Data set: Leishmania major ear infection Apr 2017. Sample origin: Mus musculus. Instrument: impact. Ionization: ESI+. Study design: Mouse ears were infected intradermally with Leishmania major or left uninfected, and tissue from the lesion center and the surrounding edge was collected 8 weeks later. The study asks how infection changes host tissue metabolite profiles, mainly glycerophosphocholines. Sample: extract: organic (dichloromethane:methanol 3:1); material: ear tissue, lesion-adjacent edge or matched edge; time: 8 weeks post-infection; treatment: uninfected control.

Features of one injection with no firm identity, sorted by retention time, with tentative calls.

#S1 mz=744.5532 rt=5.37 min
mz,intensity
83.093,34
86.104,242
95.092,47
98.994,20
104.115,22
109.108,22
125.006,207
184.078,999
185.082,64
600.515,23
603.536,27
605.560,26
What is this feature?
Ion formula probably C41H79NO8P+.
Assigned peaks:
184.078 C12H10NO+

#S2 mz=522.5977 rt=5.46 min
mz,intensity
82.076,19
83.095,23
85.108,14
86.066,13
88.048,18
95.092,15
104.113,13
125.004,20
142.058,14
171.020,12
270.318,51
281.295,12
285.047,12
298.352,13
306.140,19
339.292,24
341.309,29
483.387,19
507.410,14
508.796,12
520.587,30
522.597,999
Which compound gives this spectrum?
Ion formula probably C36H76N+.

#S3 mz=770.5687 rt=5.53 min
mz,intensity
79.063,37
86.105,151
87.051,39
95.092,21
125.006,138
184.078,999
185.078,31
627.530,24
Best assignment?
C43H81NO8P+; most likely C43H80NO8P as [M+H]+. No structure assigned. Class: Glycerophospholipids.
Assigned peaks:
184.078 C12H10NO+

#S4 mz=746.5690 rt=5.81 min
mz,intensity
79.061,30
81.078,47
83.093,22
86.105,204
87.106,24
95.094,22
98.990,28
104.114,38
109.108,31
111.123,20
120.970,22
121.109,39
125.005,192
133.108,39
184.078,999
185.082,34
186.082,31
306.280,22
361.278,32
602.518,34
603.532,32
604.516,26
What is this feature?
C41H81NO8P+; most likely C41H80NO8P as [M+H]+. No structure assigned. Class: Glycerophospholipids.
Assigned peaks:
184.078 C12H10NO+

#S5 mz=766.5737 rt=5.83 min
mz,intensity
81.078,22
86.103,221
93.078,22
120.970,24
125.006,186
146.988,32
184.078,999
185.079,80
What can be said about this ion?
Composition C44H81NO7P+; not identified further. Class: Glycerophospholipids. This scan alone may not settle the call.
Assigned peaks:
184.078 C12H10NO+

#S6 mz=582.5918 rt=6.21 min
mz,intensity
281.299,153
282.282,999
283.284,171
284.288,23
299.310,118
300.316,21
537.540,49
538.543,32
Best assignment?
Likely N-[2-(hexadecanoylamino)ethyl]octadecanamide, CCCCCCCCCCCCCCCCCC(=O)NCCNC(=O)CCCCCCCCCCCCCCC or a close isomer (C36H72N2O2, [M+NH4]+).
Assigned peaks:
281.299 C18H37N2+
282.282 C18H36NO+
537.540 C34H69N2O2+
Ranked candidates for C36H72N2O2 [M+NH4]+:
N-[2-(hexadecanoylamino)ethyl]octadecanamide, CCCCCCCCCCCCCCCCCC(=O)NCCNC(=O)CCCCCCCCCCCCCCC (71%)
something else (29%)

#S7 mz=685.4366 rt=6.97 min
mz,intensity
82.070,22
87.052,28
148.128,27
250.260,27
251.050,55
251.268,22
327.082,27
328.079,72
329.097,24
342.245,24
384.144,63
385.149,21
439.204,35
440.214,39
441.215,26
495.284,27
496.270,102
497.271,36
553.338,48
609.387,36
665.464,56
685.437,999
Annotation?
Composition C42H63NaO4P+; not identified further. Another ion of the same compound would help confirm this.

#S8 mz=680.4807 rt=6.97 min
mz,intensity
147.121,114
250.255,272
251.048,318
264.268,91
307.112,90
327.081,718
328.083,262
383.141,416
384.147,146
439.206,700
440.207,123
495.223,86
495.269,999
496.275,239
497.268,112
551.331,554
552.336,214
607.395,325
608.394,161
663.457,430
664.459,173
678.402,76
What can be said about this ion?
Ion formula probably C42H67NO4P+.
Assigned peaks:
250.255 C17H32N+
251.048 C12H12O4P+
264.268 C18H34N+
383.141 C22H24O4P+
439.206 C26H32O4P+
495.269 C30H40O4P+
551.331 C34H48O4P+
607.395 C38H56O4P+
608.394 C37H55NO4P+
663.457 C42H64O4P+

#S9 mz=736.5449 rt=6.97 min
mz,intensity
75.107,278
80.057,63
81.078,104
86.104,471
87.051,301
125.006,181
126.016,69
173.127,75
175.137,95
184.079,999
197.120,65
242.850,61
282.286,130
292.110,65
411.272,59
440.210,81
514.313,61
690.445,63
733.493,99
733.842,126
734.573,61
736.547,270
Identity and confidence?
Ion formula probably C39H79NO9P+. This scan alone may not settle the call. Some main peaks are unassigned, so the spectrum may be mixed.

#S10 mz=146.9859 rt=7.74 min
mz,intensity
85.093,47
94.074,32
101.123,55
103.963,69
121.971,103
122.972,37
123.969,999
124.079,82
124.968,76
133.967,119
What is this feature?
Likely inorganic or metal-containing ion.

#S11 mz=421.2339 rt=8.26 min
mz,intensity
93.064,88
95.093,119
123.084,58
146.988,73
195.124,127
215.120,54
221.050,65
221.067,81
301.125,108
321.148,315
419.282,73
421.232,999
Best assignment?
[M+Na]+ of C18H39O7P; best candidate, uncertain: Tri(butoxyethyl)phosphate, CCCCOCCOP(=O)(OCCOCCCC)OCCOCCCC.

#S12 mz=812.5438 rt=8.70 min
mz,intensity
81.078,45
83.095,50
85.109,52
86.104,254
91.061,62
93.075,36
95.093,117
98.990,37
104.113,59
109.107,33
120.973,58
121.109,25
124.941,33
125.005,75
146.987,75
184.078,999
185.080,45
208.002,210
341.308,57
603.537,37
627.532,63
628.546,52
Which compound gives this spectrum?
Ion formula probably C42H80NNaO10P+. Class: Glycerophospholipids. Another ion of the same compound would help confirm this.
Assigned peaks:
184.078 C12H10NO+
341.308 C21H41O3+

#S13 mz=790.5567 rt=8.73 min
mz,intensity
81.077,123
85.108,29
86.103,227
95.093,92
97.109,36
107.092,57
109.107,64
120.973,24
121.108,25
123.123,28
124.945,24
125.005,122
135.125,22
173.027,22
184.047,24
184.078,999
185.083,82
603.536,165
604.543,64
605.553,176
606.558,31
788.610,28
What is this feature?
C42H81NO10P+; most likely C42H80NO10P as [M+H]+. No structure assigned.
Assigned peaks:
184.078 C12H10NO+
603.536 C39H71O4+
604.543 C35H75NO4P+
605.553 C39H73O4+

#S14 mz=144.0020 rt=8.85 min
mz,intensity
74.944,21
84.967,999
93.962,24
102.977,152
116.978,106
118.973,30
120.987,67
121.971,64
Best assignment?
Likely inorganic or metal-containing ion.

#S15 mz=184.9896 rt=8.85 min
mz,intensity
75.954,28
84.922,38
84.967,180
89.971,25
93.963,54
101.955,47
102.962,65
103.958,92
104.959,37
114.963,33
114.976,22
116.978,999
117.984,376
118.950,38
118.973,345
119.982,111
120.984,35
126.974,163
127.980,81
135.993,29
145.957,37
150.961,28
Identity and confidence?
Likely inorganic or metal-containing ion.

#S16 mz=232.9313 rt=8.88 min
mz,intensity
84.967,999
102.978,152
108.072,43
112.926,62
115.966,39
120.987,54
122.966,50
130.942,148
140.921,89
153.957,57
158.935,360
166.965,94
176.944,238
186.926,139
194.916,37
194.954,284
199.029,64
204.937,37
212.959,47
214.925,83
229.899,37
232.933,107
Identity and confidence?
Likely inorganic or metal-containing ion.

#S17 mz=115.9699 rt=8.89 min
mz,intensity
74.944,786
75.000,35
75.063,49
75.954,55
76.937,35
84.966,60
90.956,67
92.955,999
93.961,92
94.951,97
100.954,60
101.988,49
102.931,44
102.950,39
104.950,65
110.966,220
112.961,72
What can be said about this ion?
Likely inorganic or metal-containing ion.

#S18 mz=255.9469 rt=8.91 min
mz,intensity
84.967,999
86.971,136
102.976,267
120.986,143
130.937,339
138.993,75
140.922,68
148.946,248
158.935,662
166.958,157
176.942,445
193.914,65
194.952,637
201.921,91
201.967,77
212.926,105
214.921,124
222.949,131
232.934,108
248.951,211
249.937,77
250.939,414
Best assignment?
Likely inorganic or metal-containing ion. This scan alone may not settle the call.

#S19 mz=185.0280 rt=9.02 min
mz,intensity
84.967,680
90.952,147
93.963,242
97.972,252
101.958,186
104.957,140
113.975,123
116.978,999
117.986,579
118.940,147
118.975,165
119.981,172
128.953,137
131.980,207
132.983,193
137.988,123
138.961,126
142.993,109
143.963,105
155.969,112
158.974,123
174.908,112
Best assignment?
Likely inorganic or metal-containing ion. This scan alone may not settle the call.

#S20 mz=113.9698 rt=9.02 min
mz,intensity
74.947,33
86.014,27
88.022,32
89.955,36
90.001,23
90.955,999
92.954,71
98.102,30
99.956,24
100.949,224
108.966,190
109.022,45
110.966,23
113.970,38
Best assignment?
Likely inorganic or metal-containing ion. This scan alone may not settle the call.

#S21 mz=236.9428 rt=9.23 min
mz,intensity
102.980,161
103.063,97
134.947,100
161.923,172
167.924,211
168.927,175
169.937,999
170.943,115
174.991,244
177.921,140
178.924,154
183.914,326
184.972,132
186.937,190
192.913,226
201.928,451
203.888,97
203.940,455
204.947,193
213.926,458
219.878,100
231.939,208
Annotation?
Likely inorganic or metal-containing ion. This scan alone may not settle the call.

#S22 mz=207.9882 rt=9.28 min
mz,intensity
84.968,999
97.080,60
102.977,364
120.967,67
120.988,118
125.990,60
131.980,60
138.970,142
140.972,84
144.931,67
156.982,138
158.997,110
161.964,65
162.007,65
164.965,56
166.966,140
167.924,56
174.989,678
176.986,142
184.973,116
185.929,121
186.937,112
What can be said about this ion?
Likely inorganic or metal-containing ion.
